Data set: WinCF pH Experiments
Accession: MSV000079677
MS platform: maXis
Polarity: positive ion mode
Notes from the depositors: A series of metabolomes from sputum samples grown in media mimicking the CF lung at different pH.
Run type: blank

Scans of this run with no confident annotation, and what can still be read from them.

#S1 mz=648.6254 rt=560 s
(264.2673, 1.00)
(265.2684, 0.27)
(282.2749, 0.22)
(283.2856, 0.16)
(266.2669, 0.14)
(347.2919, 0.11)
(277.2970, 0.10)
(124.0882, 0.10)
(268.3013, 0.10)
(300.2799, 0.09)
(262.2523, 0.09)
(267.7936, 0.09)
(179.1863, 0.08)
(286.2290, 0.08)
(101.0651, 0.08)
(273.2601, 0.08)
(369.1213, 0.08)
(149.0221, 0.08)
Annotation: Tentatively the lipid Cer 42:2;O2 (C42H81NO3, [M+H]+). Confidence 0.58.
Annotated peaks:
262.2523 C18H32N+
268.3013 C18H38N+
347.2919 C23H39O2+

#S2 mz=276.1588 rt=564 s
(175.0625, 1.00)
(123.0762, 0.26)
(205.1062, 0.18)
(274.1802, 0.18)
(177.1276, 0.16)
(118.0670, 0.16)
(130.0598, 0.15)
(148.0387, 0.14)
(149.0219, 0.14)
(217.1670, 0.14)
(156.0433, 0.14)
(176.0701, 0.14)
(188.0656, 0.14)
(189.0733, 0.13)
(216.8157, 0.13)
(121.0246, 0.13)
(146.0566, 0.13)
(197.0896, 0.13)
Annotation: Ion formula C16H22NO3+; adduct and structure open. This scan alone may not settle the call. Much of the strong signal is not assigned to this ion.

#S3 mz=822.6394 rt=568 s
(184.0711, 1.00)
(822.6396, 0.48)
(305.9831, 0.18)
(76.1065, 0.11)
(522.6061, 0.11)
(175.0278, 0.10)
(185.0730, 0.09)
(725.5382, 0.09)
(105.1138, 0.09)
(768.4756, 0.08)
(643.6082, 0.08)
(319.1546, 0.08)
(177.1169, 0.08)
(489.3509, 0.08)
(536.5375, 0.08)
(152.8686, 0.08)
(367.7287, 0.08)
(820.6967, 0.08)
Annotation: Ion formula C48H89NO7P+; adduct and structure open. This scan alone may not settle the call.

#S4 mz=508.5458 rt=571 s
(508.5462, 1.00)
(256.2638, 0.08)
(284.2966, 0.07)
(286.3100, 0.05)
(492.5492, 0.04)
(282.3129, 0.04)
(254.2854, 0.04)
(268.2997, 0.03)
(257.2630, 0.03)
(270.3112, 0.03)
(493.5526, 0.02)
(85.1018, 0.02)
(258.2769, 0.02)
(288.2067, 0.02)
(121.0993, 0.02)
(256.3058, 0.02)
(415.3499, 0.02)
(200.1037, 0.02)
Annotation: Tentative composition C34H70NO+.

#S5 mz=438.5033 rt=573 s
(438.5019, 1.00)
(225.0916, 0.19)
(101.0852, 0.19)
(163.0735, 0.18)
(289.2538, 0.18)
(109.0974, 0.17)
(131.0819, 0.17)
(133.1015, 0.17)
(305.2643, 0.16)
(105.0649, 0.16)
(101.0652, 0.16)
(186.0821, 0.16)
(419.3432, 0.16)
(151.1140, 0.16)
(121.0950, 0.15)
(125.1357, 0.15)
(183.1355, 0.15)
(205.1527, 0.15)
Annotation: Tentative composition C30H64N+. This scan alone may not settle the call. Much of the strong signal is not assigned to this ion.

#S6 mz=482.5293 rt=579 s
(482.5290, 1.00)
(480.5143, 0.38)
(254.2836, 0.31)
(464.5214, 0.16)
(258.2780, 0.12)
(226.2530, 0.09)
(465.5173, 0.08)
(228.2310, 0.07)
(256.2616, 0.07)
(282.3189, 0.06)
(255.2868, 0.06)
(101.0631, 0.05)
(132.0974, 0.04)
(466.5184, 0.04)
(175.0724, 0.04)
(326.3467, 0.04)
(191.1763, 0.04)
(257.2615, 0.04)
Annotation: Ion C32H68NO+, likely [M+H]+ of C32H67NO; structure open. Confidence 0.84.
Chance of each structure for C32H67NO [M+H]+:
N-hexadecylhexadecan-1-amine oxide, CCCCCCCCCCCCCCCC[NH+]([O-])CCCCCCCCCCCCCCCC 0.26
CCCCCCCCCCCCCCCCCC[NH+]([O-])CCCCCCCCCCCCCC (in silico) 0.03
none of these 0.71
Annotated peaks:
226.2530 C15H32N+
228.2310 C14H30NO+
254.2836 C17H36N+
256.2616 C16H34NO+
258.2780 C16H36NO+
464.5214 C32H66N+
482.5290 precursor

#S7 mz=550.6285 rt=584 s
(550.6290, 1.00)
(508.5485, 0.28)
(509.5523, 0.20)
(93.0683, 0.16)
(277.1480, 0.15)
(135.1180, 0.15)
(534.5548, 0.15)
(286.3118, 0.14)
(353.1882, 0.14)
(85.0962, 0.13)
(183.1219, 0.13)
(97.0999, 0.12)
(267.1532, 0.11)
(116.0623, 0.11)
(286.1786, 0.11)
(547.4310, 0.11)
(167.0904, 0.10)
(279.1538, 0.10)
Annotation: Tentative composition C38H80N+. Much of the strong signal is not assigned to this ion.

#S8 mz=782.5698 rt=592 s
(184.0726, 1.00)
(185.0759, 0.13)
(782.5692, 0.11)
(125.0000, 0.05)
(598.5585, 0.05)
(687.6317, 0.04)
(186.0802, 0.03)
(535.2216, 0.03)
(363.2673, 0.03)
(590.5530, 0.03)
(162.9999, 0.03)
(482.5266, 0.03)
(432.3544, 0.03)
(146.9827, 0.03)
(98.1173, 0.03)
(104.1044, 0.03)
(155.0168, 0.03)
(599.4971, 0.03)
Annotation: Likely the lipid PC 36:4 (C44H80NO8P, [M+H]+). Confidence 0.82.
Annotated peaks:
125.0000 C2H6O4P+
782.5692 precursor

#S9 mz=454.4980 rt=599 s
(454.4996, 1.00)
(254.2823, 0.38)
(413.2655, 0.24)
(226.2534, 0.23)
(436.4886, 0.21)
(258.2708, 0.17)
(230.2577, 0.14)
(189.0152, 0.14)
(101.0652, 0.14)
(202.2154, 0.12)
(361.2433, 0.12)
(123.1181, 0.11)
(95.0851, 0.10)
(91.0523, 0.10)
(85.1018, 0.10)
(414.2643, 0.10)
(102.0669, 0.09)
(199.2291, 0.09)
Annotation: Tentative composition C30H64NO+.

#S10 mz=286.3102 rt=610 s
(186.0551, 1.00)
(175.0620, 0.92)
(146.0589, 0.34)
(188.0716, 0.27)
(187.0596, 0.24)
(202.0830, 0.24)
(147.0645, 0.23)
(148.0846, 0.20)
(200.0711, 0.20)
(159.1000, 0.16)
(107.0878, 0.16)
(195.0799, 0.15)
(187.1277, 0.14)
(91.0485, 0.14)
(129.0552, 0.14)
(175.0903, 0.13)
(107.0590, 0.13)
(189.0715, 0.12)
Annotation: Tentative composition C18H40NO+. Much of the strong signal is not assigned to this ion.

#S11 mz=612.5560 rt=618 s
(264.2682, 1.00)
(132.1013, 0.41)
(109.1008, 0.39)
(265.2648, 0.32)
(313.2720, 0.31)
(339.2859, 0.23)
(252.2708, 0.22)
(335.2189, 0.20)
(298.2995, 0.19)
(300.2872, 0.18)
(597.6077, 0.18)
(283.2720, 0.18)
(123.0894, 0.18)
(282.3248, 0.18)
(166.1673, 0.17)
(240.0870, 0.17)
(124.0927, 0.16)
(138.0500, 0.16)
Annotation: Ion formula C37H74NO5+; adduct and structure open.

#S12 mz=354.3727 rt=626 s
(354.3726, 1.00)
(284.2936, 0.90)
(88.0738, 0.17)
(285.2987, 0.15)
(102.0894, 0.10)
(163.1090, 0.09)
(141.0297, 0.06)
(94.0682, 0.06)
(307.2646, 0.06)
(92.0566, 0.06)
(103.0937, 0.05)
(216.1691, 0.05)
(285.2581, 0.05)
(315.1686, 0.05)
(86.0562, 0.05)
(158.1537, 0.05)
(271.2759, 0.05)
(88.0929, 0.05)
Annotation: Ion C23H48NO+, likely [M+H]+ of C23H47NO; structure open. Confidence 0.81.
Chance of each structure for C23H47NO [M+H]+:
N-(3-methylbutyl)octadecanamide, CCCCCCCCCCCCCCCCCC(=O)NCCC(C)C 0.07
amylamine-C18:0, CCCCCCCCCCCCCCCCCC(=O)NCCCCC 0.06
none of these 0.87
Annotated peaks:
158.1537 C9H20NO+
284.2936 C18H38NO+
354.3726 precursor

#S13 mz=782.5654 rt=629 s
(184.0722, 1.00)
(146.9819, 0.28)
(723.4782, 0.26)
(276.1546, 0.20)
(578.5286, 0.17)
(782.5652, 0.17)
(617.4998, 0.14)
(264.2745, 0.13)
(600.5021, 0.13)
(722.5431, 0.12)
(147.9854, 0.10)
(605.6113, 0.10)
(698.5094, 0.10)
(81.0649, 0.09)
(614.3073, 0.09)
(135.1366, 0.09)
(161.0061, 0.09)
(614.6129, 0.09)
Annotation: Tentative composition C42H82NNaO8P+. Confidence 0.69.
Annotated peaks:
146.9819 C2H5NaO4P+
722.5431 C40H78NNaO6P+
782.5652 precursor

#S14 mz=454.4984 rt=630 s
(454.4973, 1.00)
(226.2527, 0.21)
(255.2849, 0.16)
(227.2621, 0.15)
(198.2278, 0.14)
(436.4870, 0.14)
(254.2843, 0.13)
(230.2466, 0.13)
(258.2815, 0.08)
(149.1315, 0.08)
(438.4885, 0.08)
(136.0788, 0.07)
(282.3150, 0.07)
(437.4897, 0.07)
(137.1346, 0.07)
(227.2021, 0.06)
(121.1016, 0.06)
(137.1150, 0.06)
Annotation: Tentative composition C30H64NO+.

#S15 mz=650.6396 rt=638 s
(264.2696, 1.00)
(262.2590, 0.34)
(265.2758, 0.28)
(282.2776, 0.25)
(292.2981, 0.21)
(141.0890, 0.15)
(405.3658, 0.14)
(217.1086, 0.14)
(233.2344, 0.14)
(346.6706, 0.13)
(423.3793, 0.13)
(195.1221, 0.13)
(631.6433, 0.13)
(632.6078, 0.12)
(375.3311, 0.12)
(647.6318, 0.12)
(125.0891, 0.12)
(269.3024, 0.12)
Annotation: Ion formula C42H84NO3+; adduct and structure open. This scan alone may not settle the call. Much of the strong signal is not assigned to this ion.

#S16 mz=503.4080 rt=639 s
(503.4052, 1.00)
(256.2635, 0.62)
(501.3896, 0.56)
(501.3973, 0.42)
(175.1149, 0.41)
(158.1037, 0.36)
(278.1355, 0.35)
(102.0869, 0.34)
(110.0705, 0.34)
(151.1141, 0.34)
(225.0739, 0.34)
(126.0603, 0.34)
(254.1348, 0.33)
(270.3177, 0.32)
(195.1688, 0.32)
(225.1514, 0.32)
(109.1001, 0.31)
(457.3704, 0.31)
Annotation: Tentative composition C32H55O4+. This scan alone may not settle the call. Much of the strong signal is not assigned to this ion.

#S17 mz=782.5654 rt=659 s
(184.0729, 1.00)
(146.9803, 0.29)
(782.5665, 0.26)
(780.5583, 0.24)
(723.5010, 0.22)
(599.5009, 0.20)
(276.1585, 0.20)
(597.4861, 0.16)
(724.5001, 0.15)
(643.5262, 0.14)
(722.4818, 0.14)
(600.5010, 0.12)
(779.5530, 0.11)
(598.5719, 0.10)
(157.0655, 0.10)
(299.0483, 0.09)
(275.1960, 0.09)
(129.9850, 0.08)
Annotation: Tentative composition C42H82NNaO8P+. Confidence 0.73.
Annotated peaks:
157.0655 C11H9O+
782.5665 precursor

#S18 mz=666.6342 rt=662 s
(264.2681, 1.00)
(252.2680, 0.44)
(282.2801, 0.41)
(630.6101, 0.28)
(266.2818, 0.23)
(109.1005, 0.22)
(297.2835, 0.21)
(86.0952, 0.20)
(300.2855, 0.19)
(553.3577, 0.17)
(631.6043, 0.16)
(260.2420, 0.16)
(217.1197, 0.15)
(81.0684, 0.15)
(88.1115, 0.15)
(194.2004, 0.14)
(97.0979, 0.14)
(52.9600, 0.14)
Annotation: Neutral losses: 2 H2O to 630.6101. Fragments with one fitting formula: 109.1005 C8H13+, 88.1115 C5H14N+. Formula: undetermined. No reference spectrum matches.

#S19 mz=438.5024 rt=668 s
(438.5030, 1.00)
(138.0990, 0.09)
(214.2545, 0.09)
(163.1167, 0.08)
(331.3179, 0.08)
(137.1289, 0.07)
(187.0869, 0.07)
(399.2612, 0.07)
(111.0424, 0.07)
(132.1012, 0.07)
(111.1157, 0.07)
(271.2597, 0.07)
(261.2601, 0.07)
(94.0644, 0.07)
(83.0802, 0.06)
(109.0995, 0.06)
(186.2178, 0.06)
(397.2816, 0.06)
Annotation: Tentative composition C30H64N+. This scan alone may not settle the call.

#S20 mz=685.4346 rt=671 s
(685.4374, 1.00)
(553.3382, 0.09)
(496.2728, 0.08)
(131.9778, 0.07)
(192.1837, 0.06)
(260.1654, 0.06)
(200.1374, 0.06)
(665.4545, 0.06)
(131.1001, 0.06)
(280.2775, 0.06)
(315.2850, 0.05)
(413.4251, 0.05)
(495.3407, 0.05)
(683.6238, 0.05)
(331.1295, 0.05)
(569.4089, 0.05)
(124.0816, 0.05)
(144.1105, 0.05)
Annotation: Ion formula C42H63NaO4P+; adduct and structure open. This ion alone may not settle the call.

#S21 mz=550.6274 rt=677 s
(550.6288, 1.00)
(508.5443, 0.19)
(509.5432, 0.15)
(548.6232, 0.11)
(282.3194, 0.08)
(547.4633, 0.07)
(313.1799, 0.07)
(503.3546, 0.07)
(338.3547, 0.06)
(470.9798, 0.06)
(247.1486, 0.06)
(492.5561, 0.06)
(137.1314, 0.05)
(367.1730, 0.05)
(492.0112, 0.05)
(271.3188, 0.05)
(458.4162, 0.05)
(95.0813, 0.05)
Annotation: Tentative composition C38H80N+. This scan alone may not settle the call.

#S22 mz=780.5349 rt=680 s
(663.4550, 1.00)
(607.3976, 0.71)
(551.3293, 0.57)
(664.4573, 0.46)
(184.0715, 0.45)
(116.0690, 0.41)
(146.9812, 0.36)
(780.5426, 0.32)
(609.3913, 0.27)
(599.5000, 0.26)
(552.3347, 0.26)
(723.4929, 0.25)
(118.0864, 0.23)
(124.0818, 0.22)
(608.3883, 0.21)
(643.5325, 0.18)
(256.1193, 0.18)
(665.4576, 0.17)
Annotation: Fragments with one fitting formula: 118.0864 C5H12NO2+. Formula: undetermined. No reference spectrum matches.

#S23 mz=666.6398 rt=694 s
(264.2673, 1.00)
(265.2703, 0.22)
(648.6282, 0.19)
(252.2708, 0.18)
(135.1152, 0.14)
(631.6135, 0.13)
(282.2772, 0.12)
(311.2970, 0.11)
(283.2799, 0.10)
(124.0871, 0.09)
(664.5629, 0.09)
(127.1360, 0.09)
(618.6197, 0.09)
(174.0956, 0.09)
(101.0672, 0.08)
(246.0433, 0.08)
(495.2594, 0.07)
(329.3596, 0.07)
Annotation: Likely the lipid Cer 42:1;O3 (C42H83NO4, [M+H]+). Confidence 0.75.
Annotated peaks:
282.2772 C18H36NO+
618.6197 C41H80NO2+
648.6282 C42H82NO3+

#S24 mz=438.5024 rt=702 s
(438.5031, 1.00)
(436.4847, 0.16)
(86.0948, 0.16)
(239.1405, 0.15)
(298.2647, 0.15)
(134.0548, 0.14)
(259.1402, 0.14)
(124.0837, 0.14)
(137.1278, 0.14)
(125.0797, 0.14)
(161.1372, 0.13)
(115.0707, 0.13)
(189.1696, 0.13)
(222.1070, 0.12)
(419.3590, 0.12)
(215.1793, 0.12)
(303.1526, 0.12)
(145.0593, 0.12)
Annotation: Tentative composition C30H64N+. Much of the strong signal is not assigned to this ion.

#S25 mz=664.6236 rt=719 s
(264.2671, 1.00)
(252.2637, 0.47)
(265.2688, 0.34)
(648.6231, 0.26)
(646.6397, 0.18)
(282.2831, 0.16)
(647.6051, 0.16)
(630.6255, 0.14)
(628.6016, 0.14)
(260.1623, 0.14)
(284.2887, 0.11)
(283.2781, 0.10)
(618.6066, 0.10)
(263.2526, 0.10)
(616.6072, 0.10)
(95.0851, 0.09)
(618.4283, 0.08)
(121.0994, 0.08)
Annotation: Likely the lipid Cer 42:2;O3 (C42H81NO4, [M+H]+). Much of the strong signal is not assigned to this ion.
